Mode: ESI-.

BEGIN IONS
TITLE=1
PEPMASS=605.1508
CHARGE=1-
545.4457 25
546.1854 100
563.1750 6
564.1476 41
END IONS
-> Ion formula probably C28H29O15-. A better scan would help confirm this. Some main peaks are unassigned, so the spectrum may be mixed. RT = 47.6 min Collision energy 35.

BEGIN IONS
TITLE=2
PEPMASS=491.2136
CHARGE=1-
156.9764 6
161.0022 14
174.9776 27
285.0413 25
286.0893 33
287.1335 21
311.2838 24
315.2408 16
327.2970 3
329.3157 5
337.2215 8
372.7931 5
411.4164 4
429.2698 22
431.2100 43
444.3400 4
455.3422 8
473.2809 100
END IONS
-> Ion formula probably C22H35O12-. A better scan would help confirm this. Some main peaks are unassigned, so the spectrum may be mixed. RT = 47.4 min Collision energy 35.

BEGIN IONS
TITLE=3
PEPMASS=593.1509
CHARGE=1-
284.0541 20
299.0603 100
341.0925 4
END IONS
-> The ion is C27H29O15-. A better scan would help confirm this. RT = 47.9 min Collision energy 35.

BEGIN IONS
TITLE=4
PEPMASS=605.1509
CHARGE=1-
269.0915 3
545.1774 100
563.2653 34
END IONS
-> Ion formula probably C28H29O15-. A better scan would help confirm this. Some main peaks are unassigned, so the spectrum may be mixed. RT = 47.5 min Collision energy 35.

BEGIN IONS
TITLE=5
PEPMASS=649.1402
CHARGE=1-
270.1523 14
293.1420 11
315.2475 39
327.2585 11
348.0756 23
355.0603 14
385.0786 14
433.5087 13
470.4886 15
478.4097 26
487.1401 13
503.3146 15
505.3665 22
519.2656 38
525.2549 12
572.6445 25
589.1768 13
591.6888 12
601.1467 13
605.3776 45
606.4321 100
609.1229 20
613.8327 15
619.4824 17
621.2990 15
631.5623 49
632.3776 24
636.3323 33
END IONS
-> Ion formula probably C29H29O17-. Some main peaks are unassigned, so the spectrum may be mixed. RT = 47.5 min Collision energy 35.

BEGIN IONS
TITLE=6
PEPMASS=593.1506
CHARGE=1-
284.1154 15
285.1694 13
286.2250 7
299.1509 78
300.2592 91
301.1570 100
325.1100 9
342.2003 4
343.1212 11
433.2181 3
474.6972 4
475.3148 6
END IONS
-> Ion formula probably C27H29O15-. A better scan would help confirm this. RT = 47.3 min Collision energy 35.

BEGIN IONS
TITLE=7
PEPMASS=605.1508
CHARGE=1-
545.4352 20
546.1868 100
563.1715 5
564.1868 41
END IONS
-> Ion formula probably C28H29O15-. A better scan would help confirm this. Some main peaks are unassigned, so the spectrum may be mixed. RT = 47.5 min Collision energy 35.

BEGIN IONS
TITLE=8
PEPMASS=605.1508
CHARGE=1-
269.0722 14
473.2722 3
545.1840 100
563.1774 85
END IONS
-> Ion formula probably C28H29O15-. A better scan would help confirm this. Some main peaks are unassigned, so the spectrum may be mixed. RT = 47.9 min Collision energy 35.

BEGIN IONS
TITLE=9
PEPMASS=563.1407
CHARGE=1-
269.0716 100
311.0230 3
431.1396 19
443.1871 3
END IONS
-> Ion formula probably C26H27O14-. This ion alone may not settle the call. Some main peaks are unassigned, so the spectrum may be mixed. RT = 47.7 min Collision energy 35.

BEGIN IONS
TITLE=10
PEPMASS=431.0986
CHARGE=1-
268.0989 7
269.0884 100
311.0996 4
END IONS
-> The ion is C21H19O10-. A better scan would help confirm this. RT = 47.9 min Collision energy 35.

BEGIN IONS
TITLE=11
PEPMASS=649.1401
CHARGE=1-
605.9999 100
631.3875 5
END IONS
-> Ion formula probably C29H29O17-. This ion alone may not settle the call. Some main peaks are unassigned, so the spectrum may be mixed. RT = 47.6 min Collision energy 35.

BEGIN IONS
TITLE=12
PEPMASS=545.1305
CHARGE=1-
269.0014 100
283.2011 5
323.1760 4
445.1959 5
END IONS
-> Ion formula probably C26H25O13-. This ion alone may not settle the call. Some main peaks are unassigned, so the spectrum may be mixed. RT = 47.8 min Collision energy 35.

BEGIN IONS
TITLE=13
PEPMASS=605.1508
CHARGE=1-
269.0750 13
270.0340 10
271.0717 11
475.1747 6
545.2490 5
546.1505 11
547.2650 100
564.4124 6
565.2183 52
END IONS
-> Ion formula probably C28H29O15-. A better scan would help confirm this. Some main peaks are unassigned, so the spectrum may be mixed. RT = 47.8 min Collision energy 35.

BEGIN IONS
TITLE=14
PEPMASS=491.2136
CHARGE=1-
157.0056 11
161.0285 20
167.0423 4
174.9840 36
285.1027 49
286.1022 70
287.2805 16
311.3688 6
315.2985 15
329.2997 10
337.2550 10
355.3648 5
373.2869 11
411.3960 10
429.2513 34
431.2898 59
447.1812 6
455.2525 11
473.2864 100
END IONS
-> Ion formula probably C22H35O12-. A better scan would help confirm this. Some main peaks are unassigned, so the spectrum may be mixed. RT = 47.6 min Collision energy 35.

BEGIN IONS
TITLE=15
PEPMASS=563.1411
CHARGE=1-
269.0504 100 C8H13O10-
431.1605 19
443.1167 4
END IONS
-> Tentatively lucidin 3-O-beta-primveroside, O=C1c2ccccc2C(=O)c2c1cc(OC1OC(COC3OCC(O)C(O)C3O)C(O)C(O)C1O)c(CO)c2O or a related isomer (C26H28O14, [M-H]-). (p = 0.52). RT = 47.4 min Collision energy 35.
Structure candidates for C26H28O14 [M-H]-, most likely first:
- Apiin, O=c1cc(-c2ccc(O)cc2)oc2cc(OC3OC(CO)C(O)C(O)C3OC3OCC(O)(CO)C3O)cc(O)c12: 0.30
- O=c1cc(-c2ccc(O)cc2)oc2cc(OC3OC(CO)C(OC4OCC(O)(CO)C4O)C(O)C3O)cc(O)c12: 0.05
- O=c1cc(-c2ccc(OC3OC(CO)C(OC4OC(CO)C(O)C4O)C(O)C3O)cc2)oc2cc(O)cc(O)c12: 0.05
- lucidin 3-O-beta-primveroside, O=C1c2ccccc2C(=O)c2c1cc(OC1OC(COC3OCC(O)C(O)C3O)C(O)C(O)C1O)c(CO)c2O: 0.04
- O=c1cc(-c2ccc(O)cc2)oc2cc(OC3OC(CO)C(O)C(O)C3OC3OCC(O)C(O)C3O)cc(O)c12: 0.03
- other: 0.53

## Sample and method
Listed for the study as a whole: Petroselinum crispum, blank sample
Acquired on: LTQ-FT (Thermo Fisher Scientific)
This injection: organism: Petroselinum crispum; cultivar: Paramount; treatment: greenhouse grown, 34S labeled; tissue: shoot
Data set: LC-MS analysis of parsley
